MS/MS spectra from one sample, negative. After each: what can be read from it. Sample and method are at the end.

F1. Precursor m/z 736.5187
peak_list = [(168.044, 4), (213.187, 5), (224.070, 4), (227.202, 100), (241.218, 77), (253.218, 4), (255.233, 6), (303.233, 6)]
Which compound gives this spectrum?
Ion C38H75NO10P-, likely [M+HCOO]- of C37H74NO8P; structure open. Class: Glycerophospholipids. Observed at 1049 s. Collision energy 30.
Annotated peaks: 303.233 C20H31O2- | 255.233 C16H31O2- | 241.218 C15H29O2- | 227.202 C14H27O2- | 213.187 C13H25O2- | 168.044 C4H11NO4P-

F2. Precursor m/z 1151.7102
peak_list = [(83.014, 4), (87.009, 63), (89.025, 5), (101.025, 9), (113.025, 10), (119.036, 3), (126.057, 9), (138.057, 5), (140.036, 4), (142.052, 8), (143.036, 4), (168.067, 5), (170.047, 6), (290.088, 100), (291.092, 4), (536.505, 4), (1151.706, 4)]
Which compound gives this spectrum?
Ion C57H103N2O21-, likely [M-H]- of C57H104N2O21; structure open. Observed at 1052 s. Collision energy 30.
Chance of each structure for C57H104N2O21 [M-H]-: GM3 d18:1/16:0, CCCCCCCCCCCCCC=CC(O)C(COC1OC(CO)C(OC2OC(CO)C(O)C(OC3(C(=O)O)CC(O)C(NC(C)=O)C(C(O)C(O)CO)O3)C2O)C(O)C1O)NC(=O)CCCCCCCCCCCCCCC, p=0.30 | GM3 d20:1/14:0, CCCCCCCCCCCCCCCC=CC(O)C(COC1OC(CO)C(OC2OC(CO)C(O)C(OC3(C(=O)O)CC(O)C(NC(C)=O)C(C(O)C(O)CO)O3)C2O)C(O)C1O)NC(=O)CCCCCCCCCCCCC, p=0.10 | CCCCCCCCCCCCCCC=CC(O)C(COC1OC(CO)C(OC2OC(CO)C(O)C(OC3(C(=O)O)CC(O)C(NC(C)=O)C(C(O)C(O)CO)O3)C2O)C(O)C1O)NC(=O)CCCCCCCCCCCCCC, p=0.03 | CCCCCCCCCC=CC(O)C(COC1OC(CO)C(OC2OC(CO)C(O)C(OC3(C(=O)O)CC(O)C(NC(C)=O)C(C(O)C(O)CO)O3)C2O)C(O)C1O)NC(=O)CCCCCCCCCCCCCCCCCCC, p=0.03 | other, p=0.54
Annotated peaks: 1151.706 C57H103N2O21- (precursor) | 290.088 C11H16NO8- | 170.047 C7H8NO4- | 168.067 C8H10NO3- | 142.052 C6H8NO3- | 140.036 C6H6NO3- | 126.057 C6H8NO2- | 113.025 C5H5O3- | 101.025 C4H5O3- | 89.025 C3H5O3- | 87.009 C3H3O3-

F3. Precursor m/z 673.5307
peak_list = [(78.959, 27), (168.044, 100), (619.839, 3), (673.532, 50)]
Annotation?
Probably SM 32:1;O2, C37H75N2O6P, as [M-H]-. Observed at 1058 s. Collision energy 30.
Annotated peaks: 673.532 C37H74N2O6P- (precursor) | 168.044 C4H11NO4P- | 78.959 O3P-

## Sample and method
Sample origin: Homo sapiens
Acquired on: Thermo Q Exactive Orbitrap
Extract: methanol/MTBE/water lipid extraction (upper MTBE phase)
Material: pancreatic cancer cells
Strain: MiaPaCa-2
Sample: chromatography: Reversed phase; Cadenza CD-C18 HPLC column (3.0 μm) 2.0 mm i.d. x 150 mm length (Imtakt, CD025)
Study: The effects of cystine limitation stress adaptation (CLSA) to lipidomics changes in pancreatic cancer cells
